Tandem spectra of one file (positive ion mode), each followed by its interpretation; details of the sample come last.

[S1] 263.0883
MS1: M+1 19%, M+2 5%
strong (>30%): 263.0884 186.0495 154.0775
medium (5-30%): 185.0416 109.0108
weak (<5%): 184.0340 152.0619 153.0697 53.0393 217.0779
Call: [M]+ of C18H15S; a weak lead is triphenylsulfonium, c1ccc([S+](c2ccccc2)c2ccccc2)cc1 or something close to it. Retention 3 s. Collision energy 35.
Assigned peaks: 109.0108 C6H5S+ | 154.0775 C12H10+• | 185.0416 C12H9S+ | 186.0495 C12H10S+• | 263.0884 precursor
Candidates for C18H15S [M]+, with the chance of each: triphenylsulfonium, c1ccc([S+](c2ccccc2)c2ccccc2)cc1: 50% | none of these: 50%

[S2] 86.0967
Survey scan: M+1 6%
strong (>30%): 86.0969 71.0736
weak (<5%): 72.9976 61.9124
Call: Tentative composition C5H12N+. This scan alone may not settle the call. Retention 5 s. Collision energy 35.
Candidates, with the chance of each: n,n,n-trimethylethenaminium, C=C[N+](C)(C)C as [M]+: 12% | diethyl(methanidylidene)azanium, [CH-]=[N+](CC)CC as [M+H]+: 5% | none of these: 83%

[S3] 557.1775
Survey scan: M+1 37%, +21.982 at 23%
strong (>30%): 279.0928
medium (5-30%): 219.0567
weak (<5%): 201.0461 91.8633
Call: Ion formula C36H31O2P2+; adduct and structure open. Retention 5 s. Collision energy 35.

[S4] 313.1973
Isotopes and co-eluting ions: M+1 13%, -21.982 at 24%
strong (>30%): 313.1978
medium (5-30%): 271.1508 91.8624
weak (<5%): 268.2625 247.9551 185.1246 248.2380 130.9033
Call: Ion formula C15H30NaO5+; adduct and structure open. Another ion of the same compound would help confirm this. Retention 8 s. Collision energy 35.

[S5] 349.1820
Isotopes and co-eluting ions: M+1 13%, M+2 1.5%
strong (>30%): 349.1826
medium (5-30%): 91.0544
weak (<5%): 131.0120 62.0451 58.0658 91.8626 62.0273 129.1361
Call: Ion formula C14H30NaO8+; adduct and structure open. Another ion of the same compound would help confirm this. Retention 15 s. Collision energy 35.

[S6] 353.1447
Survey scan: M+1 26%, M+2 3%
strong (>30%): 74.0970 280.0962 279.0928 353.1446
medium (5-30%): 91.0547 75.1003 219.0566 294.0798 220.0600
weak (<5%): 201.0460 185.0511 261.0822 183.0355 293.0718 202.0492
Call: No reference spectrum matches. No formula scored well. Small ions: 91.0547 C7H7+, 74.0970 C4H12N+. Often a marker: 91.0547 (benzyl or tropylium); isomers are possible. Retention 17 s. Collision energy 35.

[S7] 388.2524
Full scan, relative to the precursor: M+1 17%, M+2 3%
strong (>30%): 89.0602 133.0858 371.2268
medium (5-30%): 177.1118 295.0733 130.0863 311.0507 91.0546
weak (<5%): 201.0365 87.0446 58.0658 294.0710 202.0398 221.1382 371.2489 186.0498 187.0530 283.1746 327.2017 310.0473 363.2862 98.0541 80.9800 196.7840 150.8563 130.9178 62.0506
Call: Likely Octaethylene glycol, OCCOCCOCCOCCOCCOCCOCCOCCO (C16H34O9, [M+NH4]+). Class: Organooxygen compounds. Retention 18 s. Collision energy 35.
Assigned peaks: 87.0446 C4H7O2+ | 89.0602 C4H9O2+ from *CCOCCO | 91.0546 C7H7+ | 133.0858 C6H13O3+ from *CCOCCOCCO | 177.1118 C8H17O4+ from *CCOCCOCCOCCO | 371.2268 C16H35O9+
Candidates for C16H34O9 [M+NH4]+, with the chance of each: Octaethylene glycol, OCCOCCOCCOCCOCCOCCOCCOCCO: 89% | none of these: 11%

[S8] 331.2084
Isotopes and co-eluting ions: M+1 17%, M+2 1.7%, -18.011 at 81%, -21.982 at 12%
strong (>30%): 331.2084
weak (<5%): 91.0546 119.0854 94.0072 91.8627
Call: Tentatively PPG (5), CC(O)COC(C)COC(C)COC(C)COC(C)CO (C15H32O6, [M+Na]+). Another ion of the same compound would help confirm this. Retention 20 s. Collision energy 35.
Assigned peaks: 91.0546 C7H7+ | 119.0854 C9H11+ | 331.2084 precursor

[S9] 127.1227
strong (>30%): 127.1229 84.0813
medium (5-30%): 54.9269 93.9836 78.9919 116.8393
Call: Ion C7H15N2+, likely [M+H]+ of C7H14N2; structure open. Retention 20 s. Collision energy 35.
Assigned peaks: 84.0813 C5H10N+ | 127.1229 precursor

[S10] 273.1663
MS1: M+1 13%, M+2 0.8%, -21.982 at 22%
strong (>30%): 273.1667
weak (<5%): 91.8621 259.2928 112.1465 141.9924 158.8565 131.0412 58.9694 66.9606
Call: Tentative composition C12H26NaO5+. Another ion of the same compound would help confirm this. Retention 25 s. Collision energy 35.

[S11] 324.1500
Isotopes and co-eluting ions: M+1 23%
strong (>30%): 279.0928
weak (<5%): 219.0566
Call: Tentative composition C20H23NOP+. Retention 25 s. Collision energy 35.
Assigned peaks: 279.0928 C18H16OP+

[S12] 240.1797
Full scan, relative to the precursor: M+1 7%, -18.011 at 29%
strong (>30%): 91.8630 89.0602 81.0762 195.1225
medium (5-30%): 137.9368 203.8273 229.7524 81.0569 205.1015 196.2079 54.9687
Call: Ion formula C10H26NO5+; adduct and structure open. This scan alone may not settle the call. Some main peaks are unassigned, so the spectrum may be mixed. Retention 31 s. Collision energy 35.

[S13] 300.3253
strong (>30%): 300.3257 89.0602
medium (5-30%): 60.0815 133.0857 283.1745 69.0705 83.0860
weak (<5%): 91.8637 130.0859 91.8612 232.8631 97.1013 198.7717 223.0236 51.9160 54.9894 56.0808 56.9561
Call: Tentative composition C19H42NO+. Another ion of the same compound would help confirm this. The spectrum may be mixed. Retention 34 s. Collision energy 35.

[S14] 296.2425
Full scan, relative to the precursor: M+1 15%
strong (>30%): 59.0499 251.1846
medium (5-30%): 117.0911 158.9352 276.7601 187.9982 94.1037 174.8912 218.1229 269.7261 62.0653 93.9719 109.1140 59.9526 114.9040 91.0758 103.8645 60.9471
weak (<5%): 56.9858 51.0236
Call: Tentative composition C14H34NO5+. This spectrum alone may not be enough to confirm it. Retention 34 s. Collision energy 35.
Assigned peaks: 51.0236 C4H3+ | 59.0499 C3H7O+ | 91.0758 C4H11O2+ | 117.0911 C6H13O2+ | 251.1846 C12H27O5+
Candidates for C14H30O5 [M+NH4]+, with the chance of each: 1-[2-[2-[2-(2-ethoxyethoxy)ethoxy]ethoxy]ethoxy]butane, CCCCOCCOCCOCCOCCOCC: 35% | none of these: 65%

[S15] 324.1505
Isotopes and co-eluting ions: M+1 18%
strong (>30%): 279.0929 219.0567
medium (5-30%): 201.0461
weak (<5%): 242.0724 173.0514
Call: Tentative composition C20H23NOP+. Retention 47 s. Collision energy 35.
Assigned peaks: 201.0461 C12H10OP+ | 279.0929 C18H16OP+

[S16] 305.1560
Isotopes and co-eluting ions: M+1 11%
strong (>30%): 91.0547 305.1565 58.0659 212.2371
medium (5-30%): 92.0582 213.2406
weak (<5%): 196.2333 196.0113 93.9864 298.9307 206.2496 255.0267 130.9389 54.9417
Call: Likely Hexaethylene glycol, OCCOCCOCCOCCOCCOCCO (C12H26O7, [M+Na]+). Class: Organooxygen compounds. Another ion of the same compound would help confirm this. Retention 48 s. Collision energy 35.
Assigned peaks: 91.0547 C7H7+ | 305.1565 precursor

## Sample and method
Acquired on: Thermo Q Exactive Orbitrap
Run type: blank
Data set: Metabolomic analysis of Axon Regeneration in Xenopus laevis Retina
